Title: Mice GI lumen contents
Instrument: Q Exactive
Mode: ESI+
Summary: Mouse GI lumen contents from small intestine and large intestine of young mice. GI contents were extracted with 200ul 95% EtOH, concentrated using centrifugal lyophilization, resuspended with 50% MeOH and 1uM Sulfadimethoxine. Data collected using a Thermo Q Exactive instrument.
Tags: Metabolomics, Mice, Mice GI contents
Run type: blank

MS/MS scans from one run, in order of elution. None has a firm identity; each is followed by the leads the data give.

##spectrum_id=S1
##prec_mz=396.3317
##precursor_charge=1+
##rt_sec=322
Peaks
89.0597 / 1000 [C4H9O2+]
133.0860 / 448 [C6H13O3+]
85.1012 / 245 [C6H13+]
71.0857 / 237 [C5H11+]
57.0703 / 216 [C4H9+]
379.3051 / 147 [C20H43O6+ loss of NH3]
239.1487 / 145 [C10H23O6+ loss of C10H23N]
177.1122 / 74 [C8H17O4+]
90.0630 / 46
229.2161 / 42
380.3084 / 41
73.0650 / 41 [C4H9O+]
83.0856 / 34
151.0965 / 33
ID: [M+NH4]+ of C20H42O6; a weak lead is 2-[2-[2-[2-(2-decoxyethoxy)ethoxy]ethoxy]ethoxy]ethanol, CCCCCCCCCCOCCOCCOCCOCCOCCO or something close to it. Estimated probability 0.53.
Possible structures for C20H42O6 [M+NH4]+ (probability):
- 2-[2-[2-[2-(2-decoxyethoxy)ethoxy]ethoxy]ethoxy]ethanol, CCCCCCCCCCOCCOCCOCCOCCOCCO (0.53)
- CCCCC(C)CCCCOCCOCCOCCOCCOCCO (0.06)
- CCCCCCC(C)CCOCCOCCOCCOCCOCCO (0.05)
- CC(C)CCCCCCCOCCOCCOCCOCCOCCO (0.04)
- CCCCCC(C)CCCOCCOCCOCCOCCOCCO (0.04)
- other (0.28)

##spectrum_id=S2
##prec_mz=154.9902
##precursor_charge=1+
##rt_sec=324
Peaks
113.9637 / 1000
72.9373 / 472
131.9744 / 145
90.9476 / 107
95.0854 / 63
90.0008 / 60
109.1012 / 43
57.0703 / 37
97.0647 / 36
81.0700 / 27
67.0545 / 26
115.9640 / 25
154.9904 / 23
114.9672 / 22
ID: Likely inorganic or metal-containing ion. Estimated probability 0.80.

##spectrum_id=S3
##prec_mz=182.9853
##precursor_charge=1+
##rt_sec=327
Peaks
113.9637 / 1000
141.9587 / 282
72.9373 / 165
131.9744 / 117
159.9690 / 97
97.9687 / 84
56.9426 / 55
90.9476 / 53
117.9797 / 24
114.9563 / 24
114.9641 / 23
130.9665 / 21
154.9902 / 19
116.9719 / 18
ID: Likely inorganic or metal-containing ion. Estimated probability 0.80.

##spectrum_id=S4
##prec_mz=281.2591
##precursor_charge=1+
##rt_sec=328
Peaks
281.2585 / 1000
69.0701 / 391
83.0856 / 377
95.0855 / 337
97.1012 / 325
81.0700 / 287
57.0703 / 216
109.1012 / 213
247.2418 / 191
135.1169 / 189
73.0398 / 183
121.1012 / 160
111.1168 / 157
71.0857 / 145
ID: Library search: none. Formula candidates: C17H33N2O+ (91% of fragment height). By mass alone: 135.1169 C10H15+, 111.1168 C8H15+, 109.1012 C8H13+, 97.1012 C7H13+, 95.0855 C7H11+, 83.0856 C6H11+, 81.0700 C6H9+, 73.0398 C2H5N2O+, 71.0857 C5H11+, 69.0701 C5H9+, 57.0703 C4H9+.

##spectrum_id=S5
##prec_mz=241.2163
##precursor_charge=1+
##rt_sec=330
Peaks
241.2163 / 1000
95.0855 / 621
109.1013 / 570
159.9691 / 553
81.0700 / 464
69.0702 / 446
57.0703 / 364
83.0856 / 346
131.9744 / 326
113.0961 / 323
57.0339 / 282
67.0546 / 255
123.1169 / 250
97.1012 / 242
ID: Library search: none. No formula scored well. By mass alone: 113.0961 C7H13O+, 109.1013 C8H13+, 97.1012 C7H13+, 95.0855 C7H11+, 83.0856 C6H11+, 81.0700 C6H9+, 69.0702 C5H9+, 67.0546 C5H7+, 57.0703 C4H9+, 57.0339 C3H5O+.

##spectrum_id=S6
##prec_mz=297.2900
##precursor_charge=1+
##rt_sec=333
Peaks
73.0398 / 1000 [C2H5N2O+]
297.2899 / 826 [C18H37N2O+ precursor]
83.0856 / 555 [C6H11+]
69.0701 / 551 [C5H9+]
57.0703 / 477 [C4H9+]
109.1012 / 411 [C8H13+ loss of C10H24N2O]
95.0855 / 407 [C7H11+]
97.1012 / 380 [C7H13+]
81.0700 / 334 [C6H9+]
123.1169 / 299
279.2315 / 286
111.1169 / 262 [C8H15+ loss of C10H22N2O]
121.1013 / 229
55.0547 / 201 [C4H7+]
ID: [M+H]+ of C18H36N2O; a weak lead is [(Z)-heptadec-8-enyl]urea, CCCCCCCCC=CCCCCCCCNC(N)=O or something close to it. Estimated probability 0.64.
Possible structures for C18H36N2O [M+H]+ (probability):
- [(Z)-heptadec-8-enyl]urea, CCCCCCCCC=CCCCCCCCNC(N)=O (0.64)
- other (0.36)

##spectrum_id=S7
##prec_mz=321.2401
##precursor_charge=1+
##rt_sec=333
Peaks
89.0597 / 1000
151.0966 / 772
57.0703 / 616 [C4H9+]
281.2586 / 548
71.0858 / 488 [C5H11+]
85.1012 / 450 [C6H13+]
321.2403 / 342 [C18H34NaO3+ precursor]
133.0861 / 198
109.1012 / 159 [C8H13+]
305.2688 / 153
95.0855 / 133 [C7H11+]
81.0700 / 120 [C6H9+]
149.0234 / 112
123.1168 / 108
ID: Tentative composition C18H34NaO3+. This ion alone may not settle the call. Estimated probability 0.59.

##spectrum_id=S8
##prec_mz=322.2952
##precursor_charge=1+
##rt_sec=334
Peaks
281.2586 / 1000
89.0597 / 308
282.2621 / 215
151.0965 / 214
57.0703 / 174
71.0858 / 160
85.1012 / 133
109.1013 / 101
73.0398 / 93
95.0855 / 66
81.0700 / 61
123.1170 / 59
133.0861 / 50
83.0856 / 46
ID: The ion is C17H40NO4+. This scan alone may not settle the call.

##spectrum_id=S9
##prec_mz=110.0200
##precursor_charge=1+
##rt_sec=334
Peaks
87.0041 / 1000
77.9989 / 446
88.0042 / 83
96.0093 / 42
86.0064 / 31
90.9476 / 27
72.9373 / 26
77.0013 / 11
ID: Reads as magnesium adduct ion (MgC2H4N3O+). This scan alone may not settle the call. Estimated probability 0.89.

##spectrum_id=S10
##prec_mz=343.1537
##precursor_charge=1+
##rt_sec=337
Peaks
163.0752 / 1000 [C10H11O2+ loss of C10H12O3]
105.0335 / 723 [C7H5O+]
164.0787 / 107
106.0368 / 52
ID: Tentatively Di(propylene glycol) dibenzoate, CC(COCC(C)OC(=O)c1ccccc1)OC(=O)c1ccccc1 (C20H22O5, [M+H]+). Estimated probability 0.61.
Possible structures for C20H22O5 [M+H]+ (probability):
- Di(propylene glycol) dibenzoate, CC(COCC(C)OC(=O)c1ccccc1)OC(=O)c1ccccc1 (0.61)
- 2-(2-benzoyloxypropoxy)propyl benzoate, CC(COC(=O)c1ccccc1)OCC(C)OC(=O)c1ccccc1 (0.11)
- 3-(3-benzoyloxypropoxy)propyl benzoate, O=C(OCCCOCCCOC(=O)c1ccccc1)c1ccccc1 (0.10)
- 2-(1-benzoyloxypropan-2-yloxy)propyl benzoate, CC(COC(=O)c1ccccc1)OC(C)COC(=O)c1ccccc1 (0.09)
- other (0.09)

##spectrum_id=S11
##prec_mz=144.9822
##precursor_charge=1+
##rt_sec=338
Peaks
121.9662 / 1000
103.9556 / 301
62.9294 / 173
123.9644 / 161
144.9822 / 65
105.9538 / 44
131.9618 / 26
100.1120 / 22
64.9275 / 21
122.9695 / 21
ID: Likely inorganic or metal-containing ion. Estimated probability 0.80.

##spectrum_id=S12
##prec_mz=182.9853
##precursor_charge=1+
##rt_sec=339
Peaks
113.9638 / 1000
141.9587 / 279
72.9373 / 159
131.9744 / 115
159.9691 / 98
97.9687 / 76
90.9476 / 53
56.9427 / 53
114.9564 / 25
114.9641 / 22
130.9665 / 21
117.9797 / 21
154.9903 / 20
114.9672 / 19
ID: Likely inorganic or metal-containing ion. Estimated probability 0.80.

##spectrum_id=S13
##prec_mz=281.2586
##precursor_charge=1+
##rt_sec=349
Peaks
281.2585 / 1000 [C17H33N2O+ precursor]
238.2527 / 989 [C16H32N+ loss of HNCO]
182.1904 / 381 [C12H24N+ loss of C5H9NO]
239.2561 / 180
73.0398 / 103 [C2H5N2O+]
225.1958 / 80 [C13H25N2O+ loss of C4H8]
83.0856 / 75 [C6H11+ loss of C11H22N2O]
155.1178 / 72 [C8H15N2O+ loss of C9H18]
169.1335 / 66 [C9H17N2O+ loss of C8H16]
69.0701 / 60 [C5H9+]
109.1012 / 57 [C8H13+ loss of C9H20N2O]
95.0854 / 54 [C7H11+ loss of C10H22N2O]
183.1938 / 48
97.1011 / 41 [C7H13+ loss of C10H20N2O]
ID: C17H33N2O+; most likely C17H32N2O as [M+H]+. No structure assigned. Estimated probability 0.78.

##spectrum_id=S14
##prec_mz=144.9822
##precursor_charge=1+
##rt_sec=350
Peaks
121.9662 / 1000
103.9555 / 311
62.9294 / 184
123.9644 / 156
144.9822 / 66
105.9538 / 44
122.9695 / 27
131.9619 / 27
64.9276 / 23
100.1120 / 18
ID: Likely inorganic or metal-containing ion. Estimated probability 0.80.

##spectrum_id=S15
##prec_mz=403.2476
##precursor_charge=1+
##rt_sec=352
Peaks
125.0962 / 1000 [C8H13O+]
149.0234 / 917 [C8H5O3+]
107.0855 / 316 [C8H11+]
71.0857 / 208 [C5H11+]
81.0700 / 155 [C6H9+]
57.0703 / 154 [C4H9+]
126.0995 / 81
150.0267 / 61
167.0338 / 47 [C8H7O4+]
108.0888 / 32
111.0805 / 28
97.1012 / 26
95.0855 / 22
83.0492 / 20
ID: C24H35O5+; most likely C24H34O5 as [M+H]+. No structure assigned. Likely class: Benzene and substituted derivatives. Estimated probability 0.86.

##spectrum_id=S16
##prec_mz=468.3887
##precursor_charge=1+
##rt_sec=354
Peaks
89.0596 / 1000
133.0859 / 556
283.1747 / 387 [C12H27O7+ loss of C12H27N]
177.1121 / 129
284.1781 / 52
90.0629 / 40
134.0892 / 35
195.1228 / 32
239.1486 / 27
87.0440 / 19
57.0703 / 12
178.1153 / 12
151.0964 / 11
71.0857 / 10
ID: C24H54NO7+; most likely C24H50O7 as [M+NH4]+. No structure assigned. Likely class: Organooxygen compounds. Estimated probability 0.90.
Possible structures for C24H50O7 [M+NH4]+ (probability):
- Hexaethylene glycol monododecyl ether, CCCCCCCCCCCCOCCOCCOCCOCCOCCOCCO (0.15)
- CCCCCCCCCCC(C)OCCOCCOCCOCCOCCOCCO (in silico) (0.05)
- CCCCCCCC(CCCC)OCCOCCOCCOCCOCCOCCO (0.04)
- other (0.76)

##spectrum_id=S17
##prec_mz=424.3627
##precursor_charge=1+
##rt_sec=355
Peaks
89.0596 / 1000
133.0859 / 573
239.1486 / 416 [C10H23O6+ loss of C12H27N]
177.1120 / 64
240.1520 / 50
151.0964 / 48 [C6H15O4+]
90.0629 / 42
134.0892 / 39
195.1228 / 33
57.0703 / 24
71.0857 / 19
85.1011 / 15
87.0440 / 12
107.0701 / 12
ID: Likely Laureth-5, CCCCCCCCCCCCOCCOCCOCCOCCOCCO or a close isomer (C22H46O6, [M+NH4]+). Likely class: Organooxygen compounds. Estimated probability 0.78.
Possible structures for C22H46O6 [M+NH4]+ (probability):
- Laureth-5, CCCCCCCCCCCCOCCOCCOCCOCCOCCO (0.49)
- CCCCCCCCCCC(C)OCCOCCOCCOCCOCCO (0.17)
- CCCCCCCCCC(CC)OCCOCCOCCOCCOCCO (0.09)
- CCCCCCCC(CCCC)OCCOCCOCCOCCOCCO (0.04)
- other (0.21)

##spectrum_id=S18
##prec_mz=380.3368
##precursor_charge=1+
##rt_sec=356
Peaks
89.0596 / 1000
195.1227 / 840 [C8H19O5+ loss of C12H27N]
133.0859 / 479
196.1261 / 82
151.0963 / 80 [C6H15O4+]
177.1120 / 71
107.0702 / 70 [C4H11O3+]
90.0629 / 45
57.0703 / 32
134.0891 / 31
71.0857 / 23
85.1011 / 16
99.0803 / 13
ID: [M+NH4]+ of C20H42O5; a weak lead is 3,6,9,12-Tetraoxatetracosan-1-ol, CCCCCCCCCCCCOCCOCCOCCOCCO or something close to it. Likely class: Organooxygen compounds. Estimated probability 0.69.
Possible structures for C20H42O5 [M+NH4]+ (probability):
- 3,6,9,12-Tetraoxatetracosan-1-ol, CCCCCCCCCCCCOCCOCCOCCOCCO (0.69)
- 2-[2-[2-(2-dodecan-2-yloxyethoxy)ethoxy]ethoxy]ethanol, CCCCCCCCCCC(C)OCCOCCOCCOCCO (0.09)
- 2-[2-[2-(2-dodecan-3-yloxyethoxy)ethoxy]ethoxy]ethanol, CCCCCCCCCC(CC)OCCOCCOCCOCCO (0.06)
- other (0.16)

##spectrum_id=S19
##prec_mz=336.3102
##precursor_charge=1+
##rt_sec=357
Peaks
151.0964 / 1000 [C6H15O4+ loss of C12H27N]
89.0596 / 952
133.0860 / 147
152.0996 / 65
107.0702 / 49 [C4H11O3+]
90.0630 / 41
57.0703 / 29
71.0857 / 25
85.1012 / 16
ID: Likely Triethylene Glycol Monododecyl Ether, CCCCCCCCCCCCOCCOCCOCCO or a close isomer (C18H38O4, [M+NH4]+). Estimated probability 0.78.
Possible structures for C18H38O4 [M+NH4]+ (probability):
- Triethylene Glycol Monododecyl Ether, CCCCCCCCCCCCOCCOCCOCCO (0.78)
- 2-[2-(2-dodecan-2-yloxyethoxy)ethoxy]ethanol, CCCCCCCCCCC(C)OCCOCCOCCO (0.05)
- 2-[2-(2-dodecan-3-yloxyethoxy)ethoxy]ethanol, CCCCCCCCCC(CC)OCCOCCOCCO (0.04)
- other (0.13)

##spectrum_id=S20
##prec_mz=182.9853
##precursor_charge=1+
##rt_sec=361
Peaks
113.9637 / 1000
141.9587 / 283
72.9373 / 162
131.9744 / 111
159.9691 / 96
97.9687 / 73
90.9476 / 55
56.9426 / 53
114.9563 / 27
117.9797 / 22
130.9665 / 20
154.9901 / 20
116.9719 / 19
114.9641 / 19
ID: Likely inorganic or metal-containing ion. Estimated probability 0.80.

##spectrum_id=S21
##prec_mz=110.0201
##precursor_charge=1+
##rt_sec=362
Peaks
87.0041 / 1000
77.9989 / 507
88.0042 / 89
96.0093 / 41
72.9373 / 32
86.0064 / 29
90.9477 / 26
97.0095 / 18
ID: Reads as magnesium adduct ion (MgC2H4N3O+). This scan alone may not settle the call. Estimated probability 0.89.

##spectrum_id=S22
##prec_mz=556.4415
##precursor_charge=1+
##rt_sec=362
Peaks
89.0597 / 1000 [C4H9O2+]
133.0861 / 510 [C6H13O3+]
371.2270 / 118 [C16H35O9+ loss of C12H27N]
177.1123 / 117 [C8H17O4+]
71.0859 / 48 [C5H11+]
87.0441 / 44 [C4H7O2+]
90.0629 / 39
109.1015 / 37
57.0704 / 37
313.2744 / 36
134.0896 / 33
131.0706 / 32
95.0856 / 32
85.1013 / 32
ID: Likely Octaethylene glycol monododecyl ether, CCCCCCCCCCCCOCCOCCOCCOCCOCCOCCOCCOCCO or a close isomer (C28H58O9, [M+NH4]+). Likely class: Organooxygen compounds. Estimated probability 0.71.
Possible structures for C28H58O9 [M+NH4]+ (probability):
- Octaethylene glycol monododecyl ether, CCCCCCCCCCCCOCCOCCOCCOCCOCCOCCOCCOCCO (0.71)
- other (0.29)

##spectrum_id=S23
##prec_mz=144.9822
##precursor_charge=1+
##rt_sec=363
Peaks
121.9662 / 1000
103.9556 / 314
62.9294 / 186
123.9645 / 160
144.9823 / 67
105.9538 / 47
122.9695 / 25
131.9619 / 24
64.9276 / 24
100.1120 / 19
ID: Likely inorganic or metal-containing ion. Estimated probability 0.80.

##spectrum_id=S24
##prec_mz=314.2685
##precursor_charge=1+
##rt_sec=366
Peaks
149.0598 / 1000
95.0855 / 722 [C7H11+]
279.2315 / 698 [C18H31O2+ loss of H2O + NH3]
57.0704 / 537 [C4H9+]
109.1012 / 498 [C8H13+]
81.0700 / 484 [C6H9+]
69.0702 / 400 [C5H9+]
97.1013 / 294 [C7H13+]
83.0856 / 284 [C6H11+]
297.2426 / 239 [C18H33O3+ loss of NH3]
85.1013 / 224 [C6H13+]
71.0858 / 205 [C5H11+]
107.0856 / 204 [C8H11+]
169.1587 / 177 [C11H21O+ loss of C7H15NO2]
ID: The ion is C18H36NO3+. Estimated probability 1.00.

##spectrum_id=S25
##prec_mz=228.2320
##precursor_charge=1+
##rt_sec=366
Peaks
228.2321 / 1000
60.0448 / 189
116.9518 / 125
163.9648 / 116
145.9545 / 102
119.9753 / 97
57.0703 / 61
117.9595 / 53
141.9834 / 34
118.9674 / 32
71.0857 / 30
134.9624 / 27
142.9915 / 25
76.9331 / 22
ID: Tentative composition C14H30NO+. This spectrum alone may not be enough to confirm it.

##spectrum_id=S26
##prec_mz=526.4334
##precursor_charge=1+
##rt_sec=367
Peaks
89.0597 / 1000
133.0861 / 594
57.0703 / 231 [C4H9+]
327.2016 / 214 [C14H31O8+ loss of C13H29N]
71.0857 / 186 [C5H11+]
177.1120 / 117
85.1013 / 101 [C6H13+]
87.0440 / 93 [C4H7O2+]
109.1012 / 89 [C8H13+]
123.0807 / 58 [C8H11O+]
123.1171 / 56
90.0631 / 52
69.0703 / 52 [C5H9+]
328.2058 / 47
ID: [M+NH4]+ of C27H56O8; a weak lead is CCCCCCCCCCCCCOCCOCCOCCOCCOCCOCCOCCO or something close to it. Likely class: Organooxygen compounds. Estimated probability 0.67.
Possible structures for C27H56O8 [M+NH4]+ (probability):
- CCCCCCCCCCCCCOCCOCCOCCOCCOCCOCCOCCO (0.67)
- CC(C)CCCCCCCCCCOCCOCCOCCOCCOCCOCCOCCO (0.04)
- other (0.29)

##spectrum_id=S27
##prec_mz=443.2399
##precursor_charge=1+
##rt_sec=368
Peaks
443.2405 / 1000 [C24H36NaO6+ precursor]
109.1013 / 890 [C8H13+]
95.0854 / 852 [C7H11+]
123.1168 / 569
83.0855 / 451 [C6H11+]
69.0701 / 427 [C5H9+]
81.0700 / 377 [C6H9+]
107.0854 / 345 [C8H11+]
90.9765 / 343
123.0805 / 316 [C8H11O+]
189.0160 / 315 [C8H6NaO4+]
57.0703 / 282 [C4H9+]
301.1411 / 266 [C16H22NaO4+ loss of C8H14O2]
121.1011 / 263
ID: Tentative composition C24H36NaO6+. This spectrum alone may not be enough to confirm it. Estimated probability 0.68.

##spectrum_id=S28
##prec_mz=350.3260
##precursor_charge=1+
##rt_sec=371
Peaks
151.0965 / 1000 [C6H15O4+ loss of C13H29N]
89.0597 / 943
57.0703 / 380 [C4H9+]
71.0858 / 354 [C5H11+]
133.0860 / 211
85.1012 / 206 [C6H13+]
333.2993 / 71 [C19H41O4+ loss of NH3]
309.2895 / 69
152.0998 / 66
107.0703 / 49 [C4H11O3+]
109.1012 / 43 [C8H13+]
90.0630 / 39
95.0854 / 35
69.0702 / 33
ID: [M+NH4]+ of C19H40O4; a weak lead is 2-[2-(2-tridecoxyethoxy)ethoxy]ethanol, CCCCCCCCCCCCCOCCOCCOCCO or something close to it. Likely class: Organooxygen compounds. Estimated probability 0.59.
Possible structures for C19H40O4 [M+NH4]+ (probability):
- 2-[2-(2-tridecoxyethoxy)ethoxy]ethanol, CCCCCCCCCCCCCOCCOCCOCCO (0.59)
- 2-[2-[2-(11-methyldodecoxy)ethoxy]ethoxy]ethanol, CC(C)CCCCCCCCCCOCCOCCOCCO (0.07)
- other (0.34)

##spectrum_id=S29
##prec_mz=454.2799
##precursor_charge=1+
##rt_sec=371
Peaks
149.0234 / 1000 [C8H5O3+]
87.0440 / 359 [C4H7O2+]
240.2320 / 353 [C15H30NO+]
71.0858 / 246 [C5H11+]
57.0703 / 212 [C4H9+]
141.0911 / 162 [C8H13O2+]
113.0598 / 128 [C6H9O2+]
95.0491 / 119 [C6H7O+]
85.0648 / 110 [C5H9O+]
109.1012 / 101 [C8H13+]
71.0493 / 95 [C4H7O+]
95.0854 / 88 [C7H11+]
150.0267 / 83
69.0701 / 79 [C5H9+]
ID: Tentative composition C24H40NO7+. This ion alone may not settle the call. Estimated probability 0.74.
